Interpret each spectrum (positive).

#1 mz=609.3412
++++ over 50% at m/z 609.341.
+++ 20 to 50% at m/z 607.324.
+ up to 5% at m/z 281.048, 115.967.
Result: Best ion formula, uncertain: C34H50NaO8+. This scan alone may not settle the call. RT = 598 s

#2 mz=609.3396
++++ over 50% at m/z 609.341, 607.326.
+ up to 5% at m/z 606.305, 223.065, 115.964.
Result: Best ion formula, uncertain: C34H50NaO8+. This scan alone may not settle the call. RT = 599 s

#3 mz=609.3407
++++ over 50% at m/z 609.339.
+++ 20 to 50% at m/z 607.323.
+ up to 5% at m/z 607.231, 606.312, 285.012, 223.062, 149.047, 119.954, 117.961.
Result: Best ion formula, uncertain: C34H50NaO8+. This scan alone may not settle the call. RT = 607 s

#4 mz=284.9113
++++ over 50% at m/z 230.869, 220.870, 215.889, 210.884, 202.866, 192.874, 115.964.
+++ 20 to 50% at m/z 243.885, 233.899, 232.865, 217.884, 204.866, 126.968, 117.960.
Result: Reads as inorganic or metal-containing ion. Confidence 0.80. RT = 625 s

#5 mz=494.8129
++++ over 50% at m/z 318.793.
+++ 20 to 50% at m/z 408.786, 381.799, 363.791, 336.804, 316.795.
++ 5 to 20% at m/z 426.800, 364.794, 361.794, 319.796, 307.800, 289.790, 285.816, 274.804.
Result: Reads as inorganic or metal-containing ion. Confidence 0.80. RT = 631 s

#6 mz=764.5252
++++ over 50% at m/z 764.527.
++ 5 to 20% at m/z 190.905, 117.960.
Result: Best ion formula, uncertain: C43H75NO8P+. This scan alone may not settle the call. RT = 634 s

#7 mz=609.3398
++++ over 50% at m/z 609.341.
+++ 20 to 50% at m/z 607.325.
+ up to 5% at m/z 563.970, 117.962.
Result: Reads as siloxane background ion. This scan alone may not settle the call. Confidence 0.88. RT = 655 s

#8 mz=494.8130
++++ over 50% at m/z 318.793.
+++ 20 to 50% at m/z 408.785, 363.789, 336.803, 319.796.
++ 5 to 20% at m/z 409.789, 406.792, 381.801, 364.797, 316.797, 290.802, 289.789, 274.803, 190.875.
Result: Reads as inorganic or metal-containing ion. Confidence 0.80. RT = 662 s

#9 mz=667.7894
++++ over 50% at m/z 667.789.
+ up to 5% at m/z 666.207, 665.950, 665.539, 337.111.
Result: Reads as inorganic or metal-containing ion. This scan alone may not settle the call. Confidence 0.67. RT = 663 s

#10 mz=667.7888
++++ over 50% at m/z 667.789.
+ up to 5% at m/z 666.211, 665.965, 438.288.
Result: Reads as inorganic or metal-containing ion. This scan alone may not settle the call. Confidence 0.76. RT = 666 s

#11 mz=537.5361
++++ over 50% at m/z 282.280 [C18H36NO+].
+++ 20 to 50% at m/z 283.283.
++ 5 to 20% at m/z 453.786, 408.786, 363.789, 318.795, 299.305 [C18H39N2O+], 281.296 [C18H37N2+].
+ up to 5% at m/z 426.793.
Result: Tentatively N-[2-(hexadecanoylamino)ethyl]hexadecanamide, CCCCCCCCCCCCCCCC(=O)NCCNC(=O)CCCCCCCCCCCCCCC or a related isomer (C34H68N2O2, [M+H]+). This scan alone may not settle the call. Confidence 0.56. RT = 669 s.
Structure candidates for C34H68N2O2 [M+H]+, most likely first: N-[2-(hexadecanoylamino)ethyl]hexadecanamide, CCCCCCCCCCCCCCCC(=O)NCCNC(=O)CCCCCCCCCCCCCCC 0.56; something else 0.44

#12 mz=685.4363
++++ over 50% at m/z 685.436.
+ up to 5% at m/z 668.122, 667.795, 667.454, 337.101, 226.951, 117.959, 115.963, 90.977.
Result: Best ion formula, uncertain: C42H63NaO4P+. This ion alone may not settle the call. RT = 671 s

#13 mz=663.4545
++++ over 50% at m/z 663.462 [C42H64O4P+ (precursor)], 607.389 [C38H56O4P+ loss of C4H8], 551.334 [C34H48O4P+], 495.267 [C30H40O4P+], 389.249.
+++ 20 to 50% at m/z 496.331, 496.268, 467.306, 439.206 [C26H32O4P+], 438.291, 409.764, 409.268, 380.747, 380.249.
Result: Tentatively Tris(2,4-di-tert-butylphenyl)phosphate, CC(C)(C)c1ccc(OP(=O)(Oc2ccc(C(C)(C)C)cc2C(C)(C)C)Oc2ccc(C(C)(C)C)cc2C(C)(C)C)c(C(C)(C)C)c1 or a related isomer (C42H63O4P, [M+H]+). Confidence 0.54. RT = 674 s.
Structure candidates for C42H63O4P [M+H]+, most likely first: Tris(2,4-di-tert-butylphenyl)phosphate, CC(C)(C)c1ccc(OP(=O)(Oc2ccc(C(C)(C)C)cc2C(C)(C)C)Oc2ccc(C(C)(C)C)cc2C(C)(C)C)c(C(C)(C)C)c1 0.43; tris(2,6-ditert-butylphenyl) phosphate, CC(C)(C)c1cccc(C(C)(C)C)c1OP(=O)(Oc1c(C(C)(C)C)cccc1C(C)(C)C)Oc1c(C(C)(C)C)cccc1C(C)(C)C 0.07; something else 0.50

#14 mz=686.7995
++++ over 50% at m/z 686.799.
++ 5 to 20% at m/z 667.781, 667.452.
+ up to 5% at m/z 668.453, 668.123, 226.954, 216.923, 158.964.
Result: Reads as inorganic or metal-containing ion. Confidence 0.80. RT = 679 s

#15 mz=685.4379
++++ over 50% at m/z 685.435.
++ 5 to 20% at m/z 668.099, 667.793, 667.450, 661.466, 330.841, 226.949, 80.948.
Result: Best ion formula, uncertain: C42H63NaO4P+. This ion alone may not settle the call. RT = 679 s

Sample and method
Organism or sample type: Homo sapiens
Mass spectrometer: maXis
Study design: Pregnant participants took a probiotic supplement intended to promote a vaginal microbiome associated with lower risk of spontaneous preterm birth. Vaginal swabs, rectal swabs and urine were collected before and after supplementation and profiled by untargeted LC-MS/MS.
Sample: material: rectal swab; method: C18 RP-UHPLC, positive, Bruker maXis Impact; clinical group: pregnant; treatment: before probiotic supplement
Project: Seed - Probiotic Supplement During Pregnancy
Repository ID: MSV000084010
